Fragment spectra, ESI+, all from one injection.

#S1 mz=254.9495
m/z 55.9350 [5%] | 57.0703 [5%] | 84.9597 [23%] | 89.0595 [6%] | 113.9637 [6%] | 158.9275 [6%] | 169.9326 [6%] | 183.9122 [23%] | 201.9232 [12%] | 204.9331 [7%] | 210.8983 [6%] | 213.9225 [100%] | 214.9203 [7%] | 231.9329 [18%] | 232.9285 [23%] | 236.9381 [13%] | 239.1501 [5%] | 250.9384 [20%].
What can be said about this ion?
Likely inorganic or metal-containing ion. Estimated probability 0.80. Retention time: 1.4 min.

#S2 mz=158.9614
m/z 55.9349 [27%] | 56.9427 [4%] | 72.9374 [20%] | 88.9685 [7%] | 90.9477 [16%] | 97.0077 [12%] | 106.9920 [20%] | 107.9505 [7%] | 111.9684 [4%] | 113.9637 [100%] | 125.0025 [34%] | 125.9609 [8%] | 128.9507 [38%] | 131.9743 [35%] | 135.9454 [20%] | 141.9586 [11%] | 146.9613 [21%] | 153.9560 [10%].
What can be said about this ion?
Likely inorganic or metal-containing ion. Estimated probability 0.80. Retention time: 1.6 min.

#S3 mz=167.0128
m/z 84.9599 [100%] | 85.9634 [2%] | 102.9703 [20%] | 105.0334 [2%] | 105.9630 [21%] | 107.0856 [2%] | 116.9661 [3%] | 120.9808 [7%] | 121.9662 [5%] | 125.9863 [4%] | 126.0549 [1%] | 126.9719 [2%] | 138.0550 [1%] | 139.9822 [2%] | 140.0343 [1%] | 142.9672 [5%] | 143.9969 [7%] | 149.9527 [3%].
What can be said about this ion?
Likely inorganic or metal-containing ion. Estimated probability 0.80. Retention time: 1.4 min.

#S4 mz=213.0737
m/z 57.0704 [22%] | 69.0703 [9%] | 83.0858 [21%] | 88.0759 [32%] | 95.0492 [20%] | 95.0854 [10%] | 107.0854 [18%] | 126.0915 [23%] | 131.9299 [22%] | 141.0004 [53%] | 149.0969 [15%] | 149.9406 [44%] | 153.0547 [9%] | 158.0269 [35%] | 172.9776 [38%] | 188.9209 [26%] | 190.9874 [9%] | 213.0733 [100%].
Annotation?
Composition C8H14NaO5+; not identified further. A better scan would help confirm this. Much of the strong signal is not assigned to this ion. Retention time: 1.7 min.

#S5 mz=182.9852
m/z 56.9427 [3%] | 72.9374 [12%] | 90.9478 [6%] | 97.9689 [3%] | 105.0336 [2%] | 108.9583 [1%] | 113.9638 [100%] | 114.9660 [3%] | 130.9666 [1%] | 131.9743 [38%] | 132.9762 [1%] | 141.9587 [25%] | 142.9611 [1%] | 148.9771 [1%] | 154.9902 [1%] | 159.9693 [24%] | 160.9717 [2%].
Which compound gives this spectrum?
Likely inorganic or metal-containing ion. Estimated probability 0.80. Retention time: 1.3 min.

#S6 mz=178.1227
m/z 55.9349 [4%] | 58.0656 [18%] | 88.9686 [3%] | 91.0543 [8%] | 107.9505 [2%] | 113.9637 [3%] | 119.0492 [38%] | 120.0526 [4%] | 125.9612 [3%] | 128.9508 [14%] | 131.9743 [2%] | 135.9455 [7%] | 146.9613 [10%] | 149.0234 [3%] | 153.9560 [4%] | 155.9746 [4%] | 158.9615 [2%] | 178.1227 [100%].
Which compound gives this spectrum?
[M]+ of C11H16NO; best candidate, uncertain: trimethyl(phenacyl)azanium, C[N+](C)(C)CC(=O)c1ccccc1. Estimated probability 0.61. Retention time: 1.4 min.
Fragment ions: 58.0656 C3H8N+; 91.0543 C7H7+ (C4H9NO lost); 119.0492 C8H7O+ (C3H9N lost); 178.1227 precursor
Chance of each structure for C11H16NO [M]+: trimethyl(phenacyl)azanium, C[N+](C)(C)CC(=O)c1ccccc1 (0.61); none of these (0.39)

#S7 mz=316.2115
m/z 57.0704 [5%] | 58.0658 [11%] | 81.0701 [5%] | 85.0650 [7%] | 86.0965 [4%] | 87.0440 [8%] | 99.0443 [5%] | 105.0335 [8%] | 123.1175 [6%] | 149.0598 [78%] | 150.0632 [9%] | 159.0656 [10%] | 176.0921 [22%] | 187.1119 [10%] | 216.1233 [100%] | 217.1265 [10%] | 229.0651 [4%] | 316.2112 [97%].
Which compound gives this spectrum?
Tentatively COC(=O)CCC(=O)OCCN1C(C)(C)CC(O)CC1(C)C or a related isomer (C16H29NO5, [M+H]+). Estimated probability 0.52. Retention time: 1.4 min.
Fragment ions: 57.0704 C4H9+; 58.0658 C3H8N+; 81.0701 C6H9+; 85.0650 C5H9O+; 86.0965 C5H12N+; 87.0440 C4H7O2+; 99.0443 C5H7O2+; 105.0335 C7H5O+; 123.1175 C9H15+; 149.0598 C9H9O2+; 159.0656 C7H11O4+; 176.0921 C7H14NO4+; 187.1119 C13H15O+; 216.1233 C10H18NO4+; 316.2112 precursor
Chance of each structure for C16H29NO5 [M+H]+: COC(=O)CCC(=O)OCCN1C(C)(C)CC(O)CC1(C)C (0.41); C=C(CC(=O)OC)OOCCN1C(C)(C)CC(O)CC1(C)C (0.07); COC(=O)CCC(=O)OCCN1C(C)(C)CCC(O)C1(C)C (0.05); none of these (0.47)

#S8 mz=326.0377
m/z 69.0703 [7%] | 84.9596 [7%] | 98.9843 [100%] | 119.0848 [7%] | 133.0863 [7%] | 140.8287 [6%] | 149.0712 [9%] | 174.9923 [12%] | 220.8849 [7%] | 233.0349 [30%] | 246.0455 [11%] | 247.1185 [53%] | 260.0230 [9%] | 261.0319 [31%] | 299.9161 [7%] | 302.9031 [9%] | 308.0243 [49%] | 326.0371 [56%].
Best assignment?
Composition C11H12N5O3S2+; not identified further. A better scan would help confirm this. Retention time: 1.4 min.

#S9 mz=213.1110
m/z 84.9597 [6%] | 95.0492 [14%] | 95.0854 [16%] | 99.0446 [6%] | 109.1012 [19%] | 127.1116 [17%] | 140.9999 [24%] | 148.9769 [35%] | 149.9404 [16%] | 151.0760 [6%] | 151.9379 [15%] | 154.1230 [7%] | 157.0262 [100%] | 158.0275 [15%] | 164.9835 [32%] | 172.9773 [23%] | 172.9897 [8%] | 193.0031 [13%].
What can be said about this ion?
Best ion formula, uncertain: C11H17O4+. A better scan would help confirm this. Much of the strong signal is not assigned to this ion. Retention time: 1.5 min.

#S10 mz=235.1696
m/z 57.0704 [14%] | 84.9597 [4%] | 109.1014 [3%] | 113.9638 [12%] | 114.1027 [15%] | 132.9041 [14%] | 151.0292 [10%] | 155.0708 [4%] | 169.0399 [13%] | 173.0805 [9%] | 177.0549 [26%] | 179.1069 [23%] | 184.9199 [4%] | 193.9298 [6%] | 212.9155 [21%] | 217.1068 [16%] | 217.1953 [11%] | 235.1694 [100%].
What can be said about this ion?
C15H23O2+; most likely C15H22O2 as [M+H]+. No structure assigned. Retention time: 1.5 min.

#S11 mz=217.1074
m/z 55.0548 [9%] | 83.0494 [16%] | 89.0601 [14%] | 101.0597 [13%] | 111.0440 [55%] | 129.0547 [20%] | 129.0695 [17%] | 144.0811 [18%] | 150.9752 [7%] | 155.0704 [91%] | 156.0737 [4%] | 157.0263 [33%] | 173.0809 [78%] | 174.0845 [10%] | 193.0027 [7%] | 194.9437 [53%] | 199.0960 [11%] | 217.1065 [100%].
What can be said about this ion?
Tentatively Lactone G (AA-DEG), O=C1CCCCC(=O)OCCOCCO1 or a related isomer (C10H16O5, [M+H]+). Estimated probability 0.58. Retention time: 1.6 min.
Fragment ions: 55.0548 C4H7+; 83.0494 C5H7O+; 89.0601 C4H9O2+; 101.0597 C5H9O2+; 111.0440 C6H7O2+; 129.0547 C6H9O3+ (C4H8O2 lost); 155.0704 C8H11O3+ (C2H6O2 lost); 173.0809 C8H13O4+ (C2H4O lost); 199.0960 C10H15O4+ (H2O lost); 217.1065 precursor
Chance of each structure for C10H16O5 [M+H]+: Lactone G (AA-DEG), O=C1CCCCC(=O)OCCOCCO1 (0.37); none of these (0.63)

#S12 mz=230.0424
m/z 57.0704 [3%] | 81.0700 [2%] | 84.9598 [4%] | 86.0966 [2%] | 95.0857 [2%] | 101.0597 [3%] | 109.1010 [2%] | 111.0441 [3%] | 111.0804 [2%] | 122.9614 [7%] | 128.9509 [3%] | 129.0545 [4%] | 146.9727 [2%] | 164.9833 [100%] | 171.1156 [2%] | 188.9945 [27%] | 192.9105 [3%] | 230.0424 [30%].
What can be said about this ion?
Composition C10H9NNaO4+; not identified further. Another ion of the same compound would help confirm this. Retention time: 1.5 min.

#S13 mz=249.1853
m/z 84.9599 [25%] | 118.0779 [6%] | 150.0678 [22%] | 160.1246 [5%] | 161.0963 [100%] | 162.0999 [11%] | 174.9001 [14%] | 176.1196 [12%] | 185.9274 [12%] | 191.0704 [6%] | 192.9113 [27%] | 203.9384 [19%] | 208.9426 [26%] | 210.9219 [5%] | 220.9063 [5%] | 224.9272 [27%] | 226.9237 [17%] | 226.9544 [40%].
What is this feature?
C16H25O2+; most likely C16H24O2 as [M+H]+. No structure assigned. Much of the strong signal is not assigned to this ion. Retention time: 1.4 min.

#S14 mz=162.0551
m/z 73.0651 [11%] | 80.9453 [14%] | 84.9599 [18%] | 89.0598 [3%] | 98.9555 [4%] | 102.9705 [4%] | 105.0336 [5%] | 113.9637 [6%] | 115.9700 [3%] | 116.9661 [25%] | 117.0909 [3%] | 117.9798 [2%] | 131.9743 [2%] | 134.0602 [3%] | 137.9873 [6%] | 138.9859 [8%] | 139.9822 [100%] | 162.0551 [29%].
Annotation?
Likely magnesium adduct ion: MgC3H12N3OS+. Estimated probability 0.56. Retention time: 1.5 min.

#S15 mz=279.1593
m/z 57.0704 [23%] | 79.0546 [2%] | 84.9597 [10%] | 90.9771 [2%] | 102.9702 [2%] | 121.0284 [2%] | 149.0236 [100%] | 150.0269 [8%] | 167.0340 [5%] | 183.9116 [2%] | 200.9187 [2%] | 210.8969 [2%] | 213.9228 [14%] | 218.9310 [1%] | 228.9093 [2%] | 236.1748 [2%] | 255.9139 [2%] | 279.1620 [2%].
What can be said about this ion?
C16H23O4+; most likely C16H22O4 as [M+H]+. No structure assigned. Class: Benzene and substituted derivatives. Estimated probability 0.97. Retention time: 1.3 min.
Fragment ions: 57.0704 C4H9+; 149.0236 C8H5O3+; 167.0340 C8H7O4+; 279.1620 precursor
Chance of each structure for C16H22O4 [M+H]+: Dibutyl phthalate, CCCCOC(=O)c1ccccc1C(=O)OCCCC (0.30); Diisobutyl phthalate, CC(C)COC(=O)c1ccccc1C(=O)OCC(C)C (0.06); none of these (0.64)

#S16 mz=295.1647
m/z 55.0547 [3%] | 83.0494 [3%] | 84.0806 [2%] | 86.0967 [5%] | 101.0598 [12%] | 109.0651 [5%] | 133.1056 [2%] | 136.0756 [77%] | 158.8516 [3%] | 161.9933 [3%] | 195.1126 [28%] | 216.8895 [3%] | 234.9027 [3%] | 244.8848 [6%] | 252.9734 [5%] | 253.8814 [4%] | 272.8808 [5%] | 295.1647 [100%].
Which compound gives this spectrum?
[M+H]+ of C15H22N2O4; probably H-Tyr-Leu-OH, CC(C)CC(NC(=O)C(N)Cc1ccc(O)cc1)C(=O)O or a near isomer. Class: Carboxylic acids and derivatives. Estimated probability 0.82. Retention time: 1.6 min.
Fragment ions: 55.0547 C4H7+; 83.0494 C5H7O+; 86.0967 C5H12N+; 101.0598 C5H9O2+; 109.0651 C7H9O+; 136.0756 C8H10NO+; 195.1126 C10H15N2O2+; 295.1647 precursor
Chance of each structure for C15H22N2O4 [M+H]+: H-Tyr-Ile-OH, CCC(C)C(NC(=O)C(N)Cc1ccc(O)cc1)C(=O)O (0.15); H-Tyr-Leu-OH, CC(C)CC(NC(=O)C(N)Cc1ccc(O)cc1)C(=O)O (0.09); none of these (0.76)

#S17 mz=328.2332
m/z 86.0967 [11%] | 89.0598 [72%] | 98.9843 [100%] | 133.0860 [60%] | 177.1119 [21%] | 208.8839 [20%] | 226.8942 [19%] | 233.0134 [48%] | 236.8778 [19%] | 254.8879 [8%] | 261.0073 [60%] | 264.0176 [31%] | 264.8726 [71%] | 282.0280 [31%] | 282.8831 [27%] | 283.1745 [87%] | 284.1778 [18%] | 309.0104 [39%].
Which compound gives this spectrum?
Best ion formula, uncertain: C14H34NO7+. A better scan would help confirm this. Much of the strong signal is not assigned to this ion. Retention time: 1.6 min.

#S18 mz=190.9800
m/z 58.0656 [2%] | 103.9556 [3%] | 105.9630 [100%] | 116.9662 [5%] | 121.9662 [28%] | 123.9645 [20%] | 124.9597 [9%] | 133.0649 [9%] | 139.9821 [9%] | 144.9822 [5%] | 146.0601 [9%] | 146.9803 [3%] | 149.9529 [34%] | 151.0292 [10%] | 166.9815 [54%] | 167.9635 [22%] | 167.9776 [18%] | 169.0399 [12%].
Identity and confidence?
Likely inorganic or metal-containing ion. Estimated probability 0.80. Retention time: 1.5 min.

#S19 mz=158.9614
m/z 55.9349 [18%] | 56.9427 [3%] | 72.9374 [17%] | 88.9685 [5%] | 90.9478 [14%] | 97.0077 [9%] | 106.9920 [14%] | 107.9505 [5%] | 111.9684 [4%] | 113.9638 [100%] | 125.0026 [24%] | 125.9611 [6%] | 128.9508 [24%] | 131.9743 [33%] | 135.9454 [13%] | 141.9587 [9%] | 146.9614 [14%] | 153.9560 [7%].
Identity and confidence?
Likely inorganic or metal-containing ion. Estimated probability 0.80. Retention time: 1.3 min.

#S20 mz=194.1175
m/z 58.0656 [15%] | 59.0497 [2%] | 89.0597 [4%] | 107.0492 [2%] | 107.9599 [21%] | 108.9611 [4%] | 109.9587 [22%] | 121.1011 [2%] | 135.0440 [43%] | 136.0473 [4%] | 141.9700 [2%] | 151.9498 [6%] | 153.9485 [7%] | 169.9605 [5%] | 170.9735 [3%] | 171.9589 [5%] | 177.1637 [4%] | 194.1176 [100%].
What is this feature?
C11H16NO2+; most likely C11H15NO2 as [M+H]+. No structure assigned. Retention time: 1.6 min.

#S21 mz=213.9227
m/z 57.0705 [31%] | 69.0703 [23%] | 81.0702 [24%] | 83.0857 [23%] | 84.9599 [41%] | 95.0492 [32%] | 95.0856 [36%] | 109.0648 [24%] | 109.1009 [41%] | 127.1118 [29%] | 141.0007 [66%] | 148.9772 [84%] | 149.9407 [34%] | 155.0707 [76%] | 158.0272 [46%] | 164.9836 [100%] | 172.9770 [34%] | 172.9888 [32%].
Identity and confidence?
Unassigned. Retention time: 1.3 min.

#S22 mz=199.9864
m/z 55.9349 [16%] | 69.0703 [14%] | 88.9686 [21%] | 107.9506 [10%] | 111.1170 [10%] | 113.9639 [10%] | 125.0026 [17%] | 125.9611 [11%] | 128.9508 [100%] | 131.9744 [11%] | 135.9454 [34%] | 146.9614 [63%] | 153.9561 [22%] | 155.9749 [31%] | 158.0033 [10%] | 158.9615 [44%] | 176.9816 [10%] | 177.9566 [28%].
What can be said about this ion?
Likely inorganic or metal-containing ion. Estimated probability 0.80. Retention time: 1.3 min.

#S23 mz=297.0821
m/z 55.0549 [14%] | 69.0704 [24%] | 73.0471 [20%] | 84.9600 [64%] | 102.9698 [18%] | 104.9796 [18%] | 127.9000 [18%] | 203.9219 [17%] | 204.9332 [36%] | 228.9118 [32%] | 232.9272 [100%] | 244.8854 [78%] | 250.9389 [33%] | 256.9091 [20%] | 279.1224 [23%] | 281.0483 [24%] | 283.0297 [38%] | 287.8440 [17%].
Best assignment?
By mass alone: 69.0704 C5H9+, 55.0549 C4H7+. Retention time: 1.3 min.

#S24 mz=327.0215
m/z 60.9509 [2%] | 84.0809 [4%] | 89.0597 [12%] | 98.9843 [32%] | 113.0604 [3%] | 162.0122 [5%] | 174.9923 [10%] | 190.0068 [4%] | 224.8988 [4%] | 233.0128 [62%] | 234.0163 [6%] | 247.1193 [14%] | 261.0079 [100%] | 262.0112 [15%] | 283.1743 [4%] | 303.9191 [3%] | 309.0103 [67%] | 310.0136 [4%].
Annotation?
[M+H]+ of C11H10N4O4S2; best candidate, uncertain: Hirudonucleodisulfide b, CSc1c(C(O)CO)sc2nc3[nH]c(=O)[nH]c(=O)c3nc12. Class: Pteridines and derivatives. Estimated probability 0.67. Retention time: 1.5 min.
Fragment ions: 162.0122 C7H4N3S+; 233.0128 C9H5N4O2S+ (C2H6O2S lost); 309.0103 C11H9N4O3S2+ (H2O lost)
Chance of each structure for C11H10N4O4S2 [M+H]+: Hirudonucleodisulfide b, CSc1c(C(O)CO)sc2nc3[nH]c(=O)[nH]c(=O)c3nc12 (0.67); none of these (0.33)

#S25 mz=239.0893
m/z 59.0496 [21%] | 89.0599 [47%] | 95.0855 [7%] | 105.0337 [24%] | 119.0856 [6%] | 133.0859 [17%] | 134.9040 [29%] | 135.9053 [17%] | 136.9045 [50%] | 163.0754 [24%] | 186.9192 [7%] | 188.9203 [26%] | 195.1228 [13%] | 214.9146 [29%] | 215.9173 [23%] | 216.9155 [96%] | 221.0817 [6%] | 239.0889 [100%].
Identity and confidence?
By mass alone: 95.0855 C7H11+, 89.0599 C4H9O2+, 59.0496 C3H7O+. Often a marker: 89.0599 (polyethylene glycol unit); isomers are possible. Retention time: 1.6 min.

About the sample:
Source: Rattus norvegicus
Acquired on: Q Exactive
Preparation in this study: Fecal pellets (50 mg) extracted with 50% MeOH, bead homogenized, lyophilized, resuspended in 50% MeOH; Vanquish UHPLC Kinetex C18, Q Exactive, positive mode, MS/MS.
Material: feces
Data set: ONR RatStudy
